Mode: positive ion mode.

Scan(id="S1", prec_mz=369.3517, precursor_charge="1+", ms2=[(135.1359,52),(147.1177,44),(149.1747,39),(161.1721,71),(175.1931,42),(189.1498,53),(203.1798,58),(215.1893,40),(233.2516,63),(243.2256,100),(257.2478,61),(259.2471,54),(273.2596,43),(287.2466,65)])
The ion is C27H45+. A better scan would help confirm this. Much of the strong signal is not assigned to this ion. Elutes at 1527 s.

Scan(id="S2", prec_mz=263.2693, precursor_charge="1+", ms2=[(104.9922,3),(132.1385,100,"C7H18NO+ (loss of C7H17NO)")])
Ion formula probably C14H35N2O2+. Elutes at 1539 s.

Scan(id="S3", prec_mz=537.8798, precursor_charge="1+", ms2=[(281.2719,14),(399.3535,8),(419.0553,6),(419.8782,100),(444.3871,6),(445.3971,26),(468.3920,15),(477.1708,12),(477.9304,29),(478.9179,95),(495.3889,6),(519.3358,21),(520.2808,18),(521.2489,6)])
Likely inorganic or metal-containing ion. A better scan would help confirm this. Elutes at 1542 s.

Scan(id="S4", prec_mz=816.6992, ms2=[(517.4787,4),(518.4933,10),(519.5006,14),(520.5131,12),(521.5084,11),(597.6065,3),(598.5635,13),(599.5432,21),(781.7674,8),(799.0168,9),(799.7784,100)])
Ion formula probably C51H92NO6+. What was isolated is the M+2 isotope of that ion. Elutes at 1545 s.

Scan(id="S5", prec_mz=890.7811, precursor_charge="1+", ms2=[(545.4786,6,"C32H65O6+"),(569.4947,4),(571.5108,3),(575.5782,5,"C39H75O2+"),(577.5581,71,"C38H73O3+"),(591.5532,57),(593.5472,7),(603.6000,5),(617.5554,100),(618.1765,3),(619.5405,2),(873.7818,100,"C55H103NO6+•"),(890.7913,14,"precursor")])
The ion is C55H104NO7+. Class: Glycerolipids. A better scan would help confirm this. Elutes at 1554 s.

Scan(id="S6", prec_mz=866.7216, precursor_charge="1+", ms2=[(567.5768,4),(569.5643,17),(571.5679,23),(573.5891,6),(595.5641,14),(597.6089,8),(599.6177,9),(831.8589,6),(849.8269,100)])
Ion formula probably C55H96NO6+. Much of the strong signal is not assigned to this ion. Elutes at 1557 s.

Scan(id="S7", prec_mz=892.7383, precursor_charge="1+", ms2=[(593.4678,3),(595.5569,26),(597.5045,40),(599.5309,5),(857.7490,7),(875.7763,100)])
Ion formula probably C57H98NO6+. A better scan would help confirm this. Much of the strong signal is not assigned to this ion. Elutes at 1559 s.

Scan(id="S8", prec_mz=495.4401, precursor_charge="1+", ms2=[(95.0854,45,"C7H11+"),(97.1010,11,"C7H13+"),(109.1012,39,"C8H13+"),(111.1169,3,"C8H15+"),(123.1170,15,"C9H15+"),(125.1327,2),(137.1328,5,"C10H17+"),(151.1484,2,"C11H19+"),(165.1643,5,"C12H21+"),(183.1746,24,"C12H23O+"),(239.2373,12,"C16H31O+"),(383.1414,9),(439.2037,21),(495.4416,100,"precursor")])
Ion formula probably C31H59O4+. Elutes at 1560 s.

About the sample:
Organism or sample type: Homo sapiens
Instrument: LTQ Velos ETD
Material: blood plasma
Clinical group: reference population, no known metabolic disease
Method: LC-MS/MS lipidomics positive mode
Dataset: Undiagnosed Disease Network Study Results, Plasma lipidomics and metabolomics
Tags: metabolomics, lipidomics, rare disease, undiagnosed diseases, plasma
